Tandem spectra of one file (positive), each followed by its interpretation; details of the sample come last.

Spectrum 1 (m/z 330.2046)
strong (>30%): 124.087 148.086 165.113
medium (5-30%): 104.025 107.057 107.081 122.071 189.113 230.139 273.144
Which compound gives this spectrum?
Low-mass fragments fit 124.087 C6H10N3+, 122.071 C6H8N3+. RT = 792 s

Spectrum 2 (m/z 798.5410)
strong (>30%): 184.074
medium (5-30%): 146.982 [C2H5NaO4P+] 162.956 739.465 [C42H69NaO7P+ (C3H9N lost)] 798.535 [C45H78NNaO7P+ (precursor)]
weak (<5%): 86.097 [C5H12N+] 654.551 659.597 740.474 782.569
What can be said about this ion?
Best ion formula, uncertain: C45H78NNaO7P+. The call may need more than this one scan. RT = 790 s

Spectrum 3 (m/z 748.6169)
strong (>30%): 184.073
medium (5-30%): 125.004 164.008 313.276 [C22H35N+•] 387.282 603.530 605.536 606.552 745.409 748.627 [C42H87NO7P+ (precursor)]
What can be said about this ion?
Tentatively the lipid PC O-34:0 (C42H86NO7P, [M+H]+). This scan alone may not settle the call. RT = 666 s

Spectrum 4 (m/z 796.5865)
strong (>30%): 184.074
medium (5-30%): 146.982 185.074 255.229 651.543 652.532 [C42H70NO4+] 653.549 656.576 [C39H79NO4P+] 659.610 794.597
What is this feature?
Best ion formula, uncertain: C45H83NO8P+. RT = 667 s

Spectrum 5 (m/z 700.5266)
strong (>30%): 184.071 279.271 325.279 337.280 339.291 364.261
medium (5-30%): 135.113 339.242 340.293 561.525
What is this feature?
Best ion formula, uncertain: C39H75NO7P+. RT = 665 s

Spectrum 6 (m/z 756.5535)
strong (>30%): 184.073
medium (5-30%): 96.046 185.075 204.083 264.270 [C18H34N+] 323.261 [C23H33N+•] 339.289 [C21H39O3+] 345.243 [C22H33O3+] 361.295 [C20H41O5+] 756.547 [C42H79NO8P+ (precursor)]
Annotation?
Likely the lipid PC 34:3 (C42H78NO8P, [M+H]+). RT = 458 s

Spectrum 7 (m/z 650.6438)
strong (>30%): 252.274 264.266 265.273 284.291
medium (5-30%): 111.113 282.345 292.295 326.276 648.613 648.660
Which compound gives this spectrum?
Best ion formula, uncertain: C42H84NO3+. Much of the strong signal is not assigned to this ion. RT = 709 s

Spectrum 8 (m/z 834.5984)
strong (>30%): 184.074
medium (5-30%): 146.982 185.077 649.520 650.512 [C35H73NO7P+] 773.507 774.504 832.583 832.685 834.587
What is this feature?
Likely the lipid PC 40:6 (C48H84NO8P, [M+H]+). RT = 738 s

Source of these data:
Organism: Homo sapiens sputum microbiota with fermented food microbes
Mass spectrometer: maXis
Sample: material: cystic fibrosis sputum; treatment: co-culture with fermented food FF13
Title: CF Sputum vs. Food
